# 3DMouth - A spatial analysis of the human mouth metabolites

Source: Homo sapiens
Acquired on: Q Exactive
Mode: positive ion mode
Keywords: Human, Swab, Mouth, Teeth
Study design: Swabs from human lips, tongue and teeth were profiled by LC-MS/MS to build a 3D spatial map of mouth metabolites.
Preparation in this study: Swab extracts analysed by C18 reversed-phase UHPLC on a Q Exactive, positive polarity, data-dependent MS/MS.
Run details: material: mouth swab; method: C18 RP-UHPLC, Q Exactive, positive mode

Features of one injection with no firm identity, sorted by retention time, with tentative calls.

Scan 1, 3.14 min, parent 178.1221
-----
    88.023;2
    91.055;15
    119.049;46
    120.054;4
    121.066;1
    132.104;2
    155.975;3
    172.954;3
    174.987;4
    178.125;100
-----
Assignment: Mass differences fit C3H9N to 119.049. Ranked ion formulas (unconfirmed): C11H16NO+ 0.75. If right, neutral C11H15NO, [M+H]+. Under C11H16NO+: fragment formulas: 119.049 C8H7O+, 91.055 C7H7+.

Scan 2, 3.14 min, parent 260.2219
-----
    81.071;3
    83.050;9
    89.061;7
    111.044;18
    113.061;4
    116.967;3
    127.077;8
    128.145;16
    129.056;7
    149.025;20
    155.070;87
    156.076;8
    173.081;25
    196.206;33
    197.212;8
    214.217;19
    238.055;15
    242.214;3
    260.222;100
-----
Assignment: Likely formula C14H29NO3 ([M+H]+, ion C14H30NO3+).

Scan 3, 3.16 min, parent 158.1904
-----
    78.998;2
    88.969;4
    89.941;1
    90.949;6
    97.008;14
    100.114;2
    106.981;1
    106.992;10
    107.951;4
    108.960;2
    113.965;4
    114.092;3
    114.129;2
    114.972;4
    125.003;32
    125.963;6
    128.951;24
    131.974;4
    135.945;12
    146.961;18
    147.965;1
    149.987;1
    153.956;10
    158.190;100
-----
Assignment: By mass alone: 114.129 C7H16N+, 100.114 C6H14N+.

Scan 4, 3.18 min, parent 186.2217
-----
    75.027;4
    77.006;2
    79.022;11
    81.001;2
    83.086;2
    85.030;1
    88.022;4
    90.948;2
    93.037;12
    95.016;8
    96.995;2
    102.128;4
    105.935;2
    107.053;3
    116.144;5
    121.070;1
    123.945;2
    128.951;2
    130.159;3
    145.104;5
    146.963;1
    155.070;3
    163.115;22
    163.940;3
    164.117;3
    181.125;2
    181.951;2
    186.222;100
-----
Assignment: Best ion formula, uncertain: C12H28N+. This spectrum alone may not be enough to confirm it.

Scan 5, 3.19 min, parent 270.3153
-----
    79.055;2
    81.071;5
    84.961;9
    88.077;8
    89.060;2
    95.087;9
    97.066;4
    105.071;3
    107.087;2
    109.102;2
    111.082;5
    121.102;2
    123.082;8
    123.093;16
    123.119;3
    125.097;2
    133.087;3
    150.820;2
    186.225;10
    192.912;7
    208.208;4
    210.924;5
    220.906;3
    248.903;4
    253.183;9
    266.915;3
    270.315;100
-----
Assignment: Best ion formula, uncertain: C18H40N+.

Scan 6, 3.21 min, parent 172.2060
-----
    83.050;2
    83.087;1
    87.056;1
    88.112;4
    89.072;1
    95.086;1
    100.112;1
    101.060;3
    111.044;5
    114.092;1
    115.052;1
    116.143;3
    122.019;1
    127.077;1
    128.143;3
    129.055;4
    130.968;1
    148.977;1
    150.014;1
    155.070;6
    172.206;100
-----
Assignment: Best ion formula, uncertain: C11H26N+. This spectrum alone may not be enough to confirm it.

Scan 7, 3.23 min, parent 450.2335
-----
    83.050;4
    111.045;11 = C6H7O2+
    155.070;100 = C8H11O3+
    156.075;6
    173.084;18
    215.109;3
    217.111;13
    389.186;14
    433.206;98 = C20H33O10+
    434.218;24
    435.220;4
-----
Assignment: [M+NH4]+ of C20H32O10, probably 1,4,7,14,17,20-hexaoxacyclohexacosane-8,13,21,26-tetrone, O=C1CCCCC(=O)OCCOCCOC(=O)CCCCC(=O)OCCOCCO1. Class: Carboxylic acids and derivatives.
Candidates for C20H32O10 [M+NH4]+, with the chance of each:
1,4,7,14,17,20-hexaoxacyclohexacosane-8,13,21,26-tetrone, O=C1CCCCC(=O)OCCOCCOC(=O)CCCCC(=O)OCCOCCO1: 0.73
none of these: 0.27

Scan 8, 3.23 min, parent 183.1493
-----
    84.960;4
    85.065;11 = C5H9O+
    113.964;19
    131.974;10
    156.138;100 = C9H18NO+
    157.142;12
    159.969;4
    183.149;14 = C10H19N2O+ (precursor)
-----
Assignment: Likely formula C10H18N2O ([M+H]+, ion C10H19N2O+). A better scan would help confirm this.

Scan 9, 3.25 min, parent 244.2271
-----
    114.092;15 = C6H12NO+
    128.143;4 = C8H18N+
    158.117;4 = C8H16NO2+
    198.221;65 = C13H28N+
    199.225;11
    244.227;100 = C14H30NO2+ (precursor)
-----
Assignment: Likely formula C14H29NO2 ([M+H]+, ion C14H30NO2+). Class: Carboxylic acids and derivatives. A better scan would help confirm this.

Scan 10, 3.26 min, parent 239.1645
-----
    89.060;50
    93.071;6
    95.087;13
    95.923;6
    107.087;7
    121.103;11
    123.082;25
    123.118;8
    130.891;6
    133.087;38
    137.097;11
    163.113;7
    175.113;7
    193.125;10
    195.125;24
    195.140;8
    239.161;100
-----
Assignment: Mass differences fit C2H6O to 193.125. Ranked ion formulas (unconfirmed): C14H23O3+ 0.80. Under C14H23O3+: fragments: 195.140 C12H19O2+, 193.125 C12H17O2+, 175.113 C12H15O+, 163.113 C11H15O+, 137.097 C9H13O+, 123.118 C9H15+, 123.082 C8H11O+, 121.103 C9H13+, 107.087 C8H11+, 95.087 C7H11+, 93.071 C7H9+.

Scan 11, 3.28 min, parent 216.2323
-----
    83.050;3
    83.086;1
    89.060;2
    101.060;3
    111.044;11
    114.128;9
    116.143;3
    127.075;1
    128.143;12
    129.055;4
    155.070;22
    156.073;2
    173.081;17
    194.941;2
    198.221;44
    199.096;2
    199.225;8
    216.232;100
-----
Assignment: Mass differences fit H2O to 198.221. By mass alone: 128.143 C8H18N+, 116.143 C7H18N+, 114.128 C7H16N+.

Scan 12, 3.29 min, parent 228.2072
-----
    81.071;4 = C6H9+
    83.087;4
    86.061;5 = C4H8NO+
    95.087;5 = C7H11+
    97.066;4 = C6H9O+
    99.082;6 = C6H11O+
    100.113;6 = C6H14N+
    100.867;4
    107.087;5 = C8H11+
    113.965;19
    118.124;6 = C6H16NO+
    131.976;7
    131.989;5
    156.138;100 = C9H18NO+
    157.143;8
    163.941;4
    183.149;99 = C10H19N2O+
    184.154;8
    184.206;54
    223.060;4
    223.079;23
-----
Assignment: Best ion formula, uncertain: C12H26N3O+.

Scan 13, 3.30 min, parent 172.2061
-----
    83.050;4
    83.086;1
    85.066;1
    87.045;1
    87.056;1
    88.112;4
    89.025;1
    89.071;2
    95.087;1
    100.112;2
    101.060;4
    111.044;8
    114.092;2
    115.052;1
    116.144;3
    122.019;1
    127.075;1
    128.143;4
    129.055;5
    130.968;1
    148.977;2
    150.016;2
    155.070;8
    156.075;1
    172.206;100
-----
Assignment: Best ion formula, uncertain: C11H26N+. This spectrum alone may not be enough to confirm it.

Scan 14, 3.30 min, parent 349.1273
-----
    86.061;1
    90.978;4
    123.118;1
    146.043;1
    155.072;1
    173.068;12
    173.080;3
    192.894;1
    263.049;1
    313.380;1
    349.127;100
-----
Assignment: By mass alone: 123.118 C9H15+, 86.061 C4H8NO+.

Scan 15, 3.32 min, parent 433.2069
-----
    83.050;6 = C5H7O+
    111.044;14 = C6H7O2+
    127.075;4 = C7H11O2+
    129.055;5 = C6H9O3+
    155.070;100 = C8H11O3+
    156.073;9
    173.081;20 = C8H13O4+
    217.107;14 = C10H17O5+
    389.180;8 = C18H29O9+
    433.206;34 = C20H33O10+ (precursor)
-----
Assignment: [M+H]+ of C20H32O10; best candidate, uncertain: 1,4,7,14,17,20-hexaoxacyclohexacosane-8,13,21,26-tetrone, O=C1CCCCC(=O)OCCOCCOC(=O)CCCCC(=O)OCCOCCO1.
Candidates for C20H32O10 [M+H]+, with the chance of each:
1,4,7,14,17,20-hexaoxacyclohexacosane-8,13,21,26-tetrone, O=C1CCCCC(=O)OCCOCCOC(=O)CCCCC(=O)OCCOCCO1: 0.67
none of these: 0.33

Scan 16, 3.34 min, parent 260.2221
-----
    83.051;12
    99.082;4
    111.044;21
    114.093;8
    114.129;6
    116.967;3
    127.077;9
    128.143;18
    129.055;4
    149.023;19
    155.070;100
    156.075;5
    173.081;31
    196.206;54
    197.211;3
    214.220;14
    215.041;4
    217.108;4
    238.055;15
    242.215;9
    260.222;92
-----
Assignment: Best ion formula, uncertain: C14H30NO3+. A better scan would help confirm this.

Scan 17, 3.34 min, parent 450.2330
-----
    83.050;4 = C5H7O+
    111.046;13 = C6H7O2+
    140.070;14
    155.070;100 = C8H11O3+
    156.075;11
    173.081;25 = C8H13O4+
    217.110;14
    389.188;13
    433.206;95 = C20H33O10+
    434.211;21
-----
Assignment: [M+NH4]+ of C20H32O10, probably 1,4,7,14,17,20-hexaoxacyclohexacosane-8,13,21,26-tetrone, O=C1CCCCC(=O)OCCOCCOC(=O)CCCCC(=O)OCCOCCO1. Class: Carboxylic acids and derivatives.
Candidates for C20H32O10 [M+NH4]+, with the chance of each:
1,4,7,14,17,20-hexaoxacyclohexacosane-8,13,21,26-tetrone, O=C1CCCCC(=O)OCCOCCOC(=O)CCCCC(=O)OCCOCCO1: 0.73
none of these: 0.27

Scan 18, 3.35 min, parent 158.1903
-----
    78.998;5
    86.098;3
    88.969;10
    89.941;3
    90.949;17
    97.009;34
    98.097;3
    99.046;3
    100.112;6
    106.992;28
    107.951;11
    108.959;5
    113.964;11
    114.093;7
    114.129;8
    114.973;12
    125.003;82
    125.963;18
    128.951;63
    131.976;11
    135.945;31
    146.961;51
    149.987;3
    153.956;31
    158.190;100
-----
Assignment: By mass alone: 114.129 C7H16N+, 100.112 C6H14N+.

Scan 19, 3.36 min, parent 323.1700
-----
    111.044;23 = C6H7O2+
    129.056;11 = C6H9O3+
    155.070;43 = C8H11O3+
    156.075;4
    173.083;48
    174.087;9
    199.098;4
    217.107;100 = C10H17O5+
    218.110;16
    261.135;4 = C12H21O6+
-----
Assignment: [M+H]+ of C14H26O8, probably bis[2-(2-hydroxyethoxy)ethyl] hexanedioate, O=C(CCCCC(=O)OCCOCCO)OCCOCCO. Class: Fatty Acyls.
Candidates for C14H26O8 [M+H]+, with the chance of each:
bis[2-(2-hydroxyethoxy)ethyl] hexanedioate, O=C(CCCCC(=O)OCCOCCO)OCCOCCO: 0.74
none of these: 0.26
